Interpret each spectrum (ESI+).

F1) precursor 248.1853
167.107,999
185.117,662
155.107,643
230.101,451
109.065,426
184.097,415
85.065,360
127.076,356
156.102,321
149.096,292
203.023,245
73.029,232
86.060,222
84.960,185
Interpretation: Best ion formula, uncertain: C12H26NO4+. (p = 0.78). tR 45 s.
Peak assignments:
73.029 = C3H5O2+
85.065 = C5H9O+
109.065 = C7H9O+
127.076 = C7H11O2+
149.096 = C10H13O+ (loss of C2H13NO3)
155.107 = C9H15O2+ (loss of C3H11NO2)
167.107 = C10H15O2+ (loss of C2H11NO2)
185.117 = C10H17O3+ (loss of C2H9NO)

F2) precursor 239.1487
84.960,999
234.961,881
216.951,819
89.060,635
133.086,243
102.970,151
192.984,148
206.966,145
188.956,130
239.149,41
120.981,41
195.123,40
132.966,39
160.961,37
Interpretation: Composition C10H23O6+; not identified further. Some main peaks are unassigned, so the spectrum may be mixed. tR 14 s.

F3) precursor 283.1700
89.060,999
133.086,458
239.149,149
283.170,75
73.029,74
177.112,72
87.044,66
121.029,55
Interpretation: Fragments with one fitting formula: 89.060 C4H9O2+, 87.044 C4H7O2+, 73.029 C3H5O2+. Often a marker: 89.060 (polyethylene glycol unit); isomers are possible. tR 42 s.

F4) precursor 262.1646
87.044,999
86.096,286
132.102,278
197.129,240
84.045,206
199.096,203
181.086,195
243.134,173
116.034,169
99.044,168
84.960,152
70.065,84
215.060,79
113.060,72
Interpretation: Composition C12H24NO5+; not identified further. This scan alone may not settle the call. (p = 0.97). tR 40 s.
Peak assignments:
87.044 = C4H7O2+
99.044 = C5H7O2+
113.060 = C6H9O2+
181.086 = C10H13O3+ (loss of C2H11NO2)
199.096 = C10H15O4+ (loss of C2H9NO)

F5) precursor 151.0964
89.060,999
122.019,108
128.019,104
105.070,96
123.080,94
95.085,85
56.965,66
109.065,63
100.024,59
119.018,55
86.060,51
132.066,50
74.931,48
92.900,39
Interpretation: Tentatively Triethylene glycol, OCCOCCOCCO (C6H14O4, [M+H]+). (p = 0.52). tR 48 s.
Peak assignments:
89.060 = C4H9O2+ (loss of C2H6O2)
Candidates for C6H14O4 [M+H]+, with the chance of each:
Triethylene glycol, OCCOCCOCCO 0.52
other 0.48

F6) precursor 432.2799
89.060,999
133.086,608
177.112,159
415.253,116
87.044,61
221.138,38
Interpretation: [M+NH4]+ of C18H38O10, probably Nonaethylene glycol, OCCOCCOCCOCCOCCOCCOCCOCCOCCO. Class: Organooxygen compounds. (p = 0.88). tR 51 s.
Peak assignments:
87.044 = C4H7O2+
89.060 = C4H9O2+ (*CCOCCO)
133.086 = C6H13O3+ (*CCOCCOCCO)
177.112 = C8H17O4+ (*CCOCCOCCOCCO)
415.253 = C18H39O10+ (loss of NH3)
Candidates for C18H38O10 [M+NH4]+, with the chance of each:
Nonaethylene glycol, OCCOCCOCCOCCOCCOCCOCCOCCOCCO 0.88
other 0.12

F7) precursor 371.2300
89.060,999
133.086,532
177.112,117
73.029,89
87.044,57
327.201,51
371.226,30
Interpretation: Likely Octaethylene glycol, OCCOCCOCCOCCOCCOCCOCCOCCO or a close isomer (C16H34O9, [M+H]+). (p = 0.77). tR 35 s.
Peak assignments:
73.029 = C3H5O2+
87.044 = C4H7O2+
89.060 = C4H9O2+
133.086 = C6H13O3+
177.112 = C8H17O4+
327.201 = C14H31O8+ (loss of C2H4O)
371.226 = C16H35O9+ precursor
Candidates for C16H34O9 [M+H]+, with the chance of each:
Octaethylene glycol, OCCOCCOCCOCCOCCOCCOCCOCCO 0.46
other 0.54

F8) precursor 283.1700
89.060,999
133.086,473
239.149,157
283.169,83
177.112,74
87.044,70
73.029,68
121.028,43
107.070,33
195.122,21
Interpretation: Fragments with one fitting formula: 89.060 C4H9O2+, 87.044 C4H7O2+, 73.029 C3H5O2+. Often a marker: 89.060 (polyethylene glycol unit); isomers are possible. tR 53 s.

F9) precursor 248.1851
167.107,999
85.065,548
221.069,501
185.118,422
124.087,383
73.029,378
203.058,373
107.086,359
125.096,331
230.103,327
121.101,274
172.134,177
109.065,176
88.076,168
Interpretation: Best ion formula, uncertain: C12H26NO4+. (p = 0.63). tR 55 s.
Peak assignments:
73.029 = C3H5O2+
85.065 = C5H9O+
107.086 = C8H11+
109.065 = C7H9O+
121.101 = C9H13+
125.096 = C8H13O+
167.107 = C10H15O2+ (loss of C2H11NO2)
172.134 = C9H18NO2+ (loss of C3H8O2)
185.118 = C10H17O3+ (loss of C2H9NO)

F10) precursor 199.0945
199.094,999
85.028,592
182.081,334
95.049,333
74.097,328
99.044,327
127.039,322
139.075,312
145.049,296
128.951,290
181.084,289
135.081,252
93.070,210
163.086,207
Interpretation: Losses from the precursor: H2O to 181.084. Fragments with one fitting formula: 93.070 C7H9+. tR 29 s.

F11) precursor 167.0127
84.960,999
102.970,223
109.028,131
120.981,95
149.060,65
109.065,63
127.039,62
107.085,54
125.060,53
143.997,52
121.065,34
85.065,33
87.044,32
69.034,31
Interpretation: Probably not a sample metabolite as such: calcium adduct ion, CaC5H7N2O2+. (p = 0.61). tR 47 s.

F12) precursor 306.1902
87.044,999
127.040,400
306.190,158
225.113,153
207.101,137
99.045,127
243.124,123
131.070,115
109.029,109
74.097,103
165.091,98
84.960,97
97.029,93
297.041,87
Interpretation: Best ion formula, uncertain: C14H28NO6+. This scan alone may not settle the call. (p = 0.76). tR 42 s.
Peak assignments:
87.044 = C4H7O2+
97.029 = C5H5O2+
99.045 = C5H7O2+
109.029 = C6H5O2+
127.040 = C6H7O3+
131.070 = C6H11O3+
165.091 = C10H13O2+
207.101 = C12H15O3+ (loss of C2H13NO3)
225.113 = C12H17O4+ (loss of C2H11NO2)
243.124 = C12H19O5+ (loss of C2H9NO)
306.190 = C14H28NO6+ precursor

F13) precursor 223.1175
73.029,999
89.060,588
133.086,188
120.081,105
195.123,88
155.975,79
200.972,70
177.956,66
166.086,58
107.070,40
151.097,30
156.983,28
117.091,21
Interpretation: Fragments with one fitting formula: 120.081 C8H10N+, 89.060 C4H9O2+, 73.029 C3H5O2+. Often a marker: 89.060 (polyethylene glycol unit); isomers are possible. Candidate ion formulas, none certain: C9H19O6+ (score 0.48, explains 61%). tR 49 s.

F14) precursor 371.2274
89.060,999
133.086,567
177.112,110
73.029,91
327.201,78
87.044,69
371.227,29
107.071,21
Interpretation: [M+H]+ of C16H34O9, probably Octaethylene glycol, OCCOCCOCCOCCOCCOCCOCCOCCO. Class: Organooxygen compounds. (p = 0.73). tR 13 s.
Peak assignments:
73.029 = C3H5O2+
87.044 = C4H7O2+
89.060 = C4H9O2+ (*CCOCCO)
133.086 = C6H13O3+ (*CCOCCOCCO)
177.112 = C8H17O4+ (*CCOCCOCCOCCO)
327.201 = C14H31O8+ (loss of C2H4O)
371.227 = C16H35O9+ precursor
Candidates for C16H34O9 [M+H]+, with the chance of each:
Octaethylene glycol, OCCOCCOCCOCCOCCOCCOCCOCCO 0.73
other 0.27

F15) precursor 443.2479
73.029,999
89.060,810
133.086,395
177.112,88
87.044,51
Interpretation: Ion C19H39O11+, likely [M+H]+ of C19H38O11; structure open. (p = 0.76). tR 30 s.
Peak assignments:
73.029 = C3H5O2+
87.044 = C4H7O2+
89.060 = C4H9O2+
133.086 = C6H13O3+
177.112 = C8H17O4+
Candidates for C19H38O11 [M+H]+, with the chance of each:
O=COCCOCCOCCOCCOCCOCCOCCOCCOCCO (in silico) 0.17
O=C(O)CCOCCOCCOCCOCCOCCOCCOCCOCCO 0.05
other 0.78

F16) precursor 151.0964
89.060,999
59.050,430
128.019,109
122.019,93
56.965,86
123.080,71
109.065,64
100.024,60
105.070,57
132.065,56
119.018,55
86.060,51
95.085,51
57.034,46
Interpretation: Ion C6H15O4+, likely [M+H]+ of C6H14O4; structure open. (p = 0.88). tR 38 s.
Peak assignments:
57.034 = C3H5O+ (loss of C3H10O3)
59.050 = C3H7O+ (loss of C3H8O3)
89.060 = C4H9O2+ (loss of C2H6O2)
Candidates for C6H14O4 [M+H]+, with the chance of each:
Triethylene glycol, OCCOCCOCCO 0.47
other 0.53

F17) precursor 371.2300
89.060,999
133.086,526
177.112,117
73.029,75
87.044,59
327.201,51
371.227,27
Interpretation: Likely Octaethylene glycol, OCCOCCOCCOCCOCCOCCOCCOCCO or a close isomer (C16H34O9, [M+H]+). (p = 0.77). tR 46 s.
Peak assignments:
73.029 = C3H5O2+
87.044 = C4H7O2+
89.060 = C4H9O2+
133.086 = C6H13O3+
177.112 = C8H17O4+
327.201 = C14H31O8+ (loss of C2H4O)
371.227 = C16H35O9+ precursor
Candidates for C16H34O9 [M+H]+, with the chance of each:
Octaethylene glycol, OCCOCCOCCOCCOCCOCCOCCOCCO 0.46
other 0.54

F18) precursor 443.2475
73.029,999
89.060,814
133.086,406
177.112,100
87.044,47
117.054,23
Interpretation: Ion C19H39O11+, likely [M+H]+ of C19H38O11; structure open. (p = 0.76). tR 53 s.
Peak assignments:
73.029 = C3H5O2+
87.044 = C4H7O2+
89.060 = C4H9O2+
133.086 = C6H13O3+
177.112 = C8H17O4+
Candidates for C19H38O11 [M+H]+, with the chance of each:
O=COCCOCCOCCOCCOCCOCCOCCOCCOCCO (in silico) 0.17
O=C(O)CCOCCOCCOCCOCCOCCOCCOCCOCCO 0.05
other 0.78

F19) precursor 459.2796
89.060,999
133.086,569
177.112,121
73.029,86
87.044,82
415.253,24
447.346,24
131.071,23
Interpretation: Tentatively decaethylene glycol, OCCOCCOCCOCCOCCOCCOCCOCCOCCOCCO (C20H42O11, [M+H]+). Class: Organooxygen compounds. (p = 0.67). tR 35 s.
Peak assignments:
73.029 = C3H5O2+
87.044 = C4H7O2+
89.060 = C4H9O2+
133.086 = C6H13O3+
177.112 = C8H17O4+
Candidates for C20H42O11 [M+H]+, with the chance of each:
decaethylene glycol, OCCOCCOCCOCCOCCOCCOCCOCCOCCOCCO 0.67
other 0.33

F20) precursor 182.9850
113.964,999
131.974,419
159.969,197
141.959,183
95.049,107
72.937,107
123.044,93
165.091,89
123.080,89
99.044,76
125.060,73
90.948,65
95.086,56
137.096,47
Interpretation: Probably not a sample metabolite as such: iron adduct ion, FeC5H7N2O2+. This scan alone may not settle the call. (p = 0.92). tR 45 s.

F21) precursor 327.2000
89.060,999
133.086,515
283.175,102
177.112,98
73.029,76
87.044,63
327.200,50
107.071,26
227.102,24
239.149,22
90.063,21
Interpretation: [M+H]+ of C14H30O8, probably heptaethylene glycol, OCCOCCOCCOCCOCCOCCOCCO. Class: Organooxygen compounds. (p = 0.74). tR 44 s.
Peak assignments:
73.029 = C3H5O2+
87.044 = C4H7O2+
89.060 = C4H9O2+ (*CCOCCO)
133.086 = C6H13O3+ (*CCOCCOCCO)
177.112 = C8H17O4+ (*CCOCCOCCOCCO)
283.175 = C12H27O7+ (loss of C2H4O)
327.200 = C14H31O8+ precursor
Candidates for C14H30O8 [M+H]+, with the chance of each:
heptaethylene glycol, OCCOCCOCCOCCOCCOCCOCCO 0.74
other 0.26

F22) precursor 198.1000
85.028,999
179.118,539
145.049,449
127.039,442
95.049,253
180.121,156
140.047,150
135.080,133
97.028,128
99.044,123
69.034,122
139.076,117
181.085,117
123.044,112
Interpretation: Fragments with one fitting formula: 123.044 C7H7O2+. tR 52 s.

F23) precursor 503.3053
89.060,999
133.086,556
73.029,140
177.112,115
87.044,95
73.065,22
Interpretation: Tentatively undecaethylene glycol, OCCOCCOCCOCCOCCOCCOCCOCCOCCOCCOCCO (C22H46O12, [M+H]+). Class: Organooxygen compounds. (p = 0.58). tR 46 s.
Peak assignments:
73.029 = C3H5O2+
87.044 = C4H7O2+
89.060 = C4H9O2+
133.086 = C6H13O3+
177.112 = C8H17O4+
Candidates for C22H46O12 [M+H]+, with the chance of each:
undecaethylene glycol, OCCOCCOCCOCCOCCOCCOCCOCCOCCOCCOCCO 0.58
other 0.42

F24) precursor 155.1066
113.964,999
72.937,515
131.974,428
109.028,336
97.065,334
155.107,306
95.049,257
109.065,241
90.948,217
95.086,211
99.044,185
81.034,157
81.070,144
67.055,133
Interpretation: Ion C9H15O2+, likely [M+H]+ of C9H14O2; structure open. Some main peaks are unassigned, so the spectrum may be mixed. tR 46 s.

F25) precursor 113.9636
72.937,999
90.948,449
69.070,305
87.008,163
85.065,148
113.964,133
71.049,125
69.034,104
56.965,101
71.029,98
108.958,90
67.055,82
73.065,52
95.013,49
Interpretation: Probably not a sample metabolite as such: iron adduct ion, FeC2H4NO+. (p = 0.95). tR 44 s.

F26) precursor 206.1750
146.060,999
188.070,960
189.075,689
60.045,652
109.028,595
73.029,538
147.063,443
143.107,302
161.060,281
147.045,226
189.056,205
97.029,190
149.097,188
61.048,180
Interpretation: Best ion formula, uncertain: C10H24NO3+. This scan alone may not settle the call. Some main peaks are unassigned, so the spectrum may be mixed. tR 48 s.

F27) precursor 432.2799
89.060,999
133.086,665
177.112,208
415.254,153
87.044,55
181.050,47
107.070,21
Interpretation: [M+NH4]+ of C18H38O10, probably Nonaethylene glycol, OCCOCCOCCOCCOCCOCCOCCOCCOCCO. Class: Organooxygen compounds. (p = 0.88). tR 37 s.
Peak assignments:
87.044 = C4H7O2+
89.060 = C4H9O2+ (*CCOCCO)
133.086 = C6H13O3+ (*CCOCCOCCO)
177.112 = C8H17O4+ (*CCOCCOCCOCCO)
181.050 = C9H9O4+
415.254 = C18H39O10+ (loss of NH3)
Candidates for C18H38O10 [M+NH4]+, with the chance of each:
Nonaethylene glycol, OCCOCCOCCOCCOCCOCCOCCOCCOCCO 0.88
other 0.12

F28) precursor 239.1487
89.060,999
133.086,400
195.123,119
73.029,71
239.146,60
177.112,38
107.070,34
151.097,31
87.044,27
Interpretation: [M+H]+ of C10H22O6, probably pentaethylene glycol, OCCOCCOCCOCCOCCO. Class: Organooxygen compounds. (p = 0.87). tR 36 s.
Peak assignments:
73.029 = C3H5O2+
89.060 = C4H9O2+ (*CCOCCO)
133.086 = C6H13O3+ (*CCOCCOCCO)
195.123 = C8H19O5+ (loss of C2H4O)
Candidates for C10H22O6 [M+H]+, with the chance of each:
pentaethylene glycol, OCCOCCOCCOCCOCCO 0.87
other 0.13

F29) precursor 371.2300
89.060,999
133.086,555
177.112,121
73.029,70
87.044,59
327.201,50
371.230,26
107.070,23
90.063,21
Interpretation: [M+H]+ of C16H34O9, probably Octaethylene glycol, OCCOCCOCCOCCOCCOCCOCCOCCO. Class: Organooxygen compounds. (p = 0.73). tR 57 s.
Peak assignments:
73.029 = C3H5O2+
87.044 = C4H7O2+
89.060 = C4H9O2+ (*CCOCCO)
133.086 = C6H13O3+ (*CCOCCOCCO)
177.112 = C8H17O4+ (*CCOCCOCCOCCO)
327.201 = C14H31O8+ (loss of C2H4O)
371.230 = C16H35O9+ precursor
Candidates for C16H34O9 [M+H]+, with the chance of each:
Octaethylene glycol, OCCOCCOCCOCCOCCOCCOCCOCCO 0.73
other 0.27

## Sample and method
Source given for the study: environmental samples
Instrument: Q Exactive
Study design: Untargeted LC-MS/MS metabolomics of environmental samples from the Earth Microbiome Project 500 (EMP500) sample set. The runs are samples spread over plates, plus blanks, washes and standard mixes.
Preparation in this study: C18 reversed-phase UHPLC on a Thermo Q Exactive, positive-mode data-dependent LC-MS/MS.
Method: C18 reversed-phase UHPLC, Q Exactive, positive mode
Project: EMP 500 Metabolomics
Keywords: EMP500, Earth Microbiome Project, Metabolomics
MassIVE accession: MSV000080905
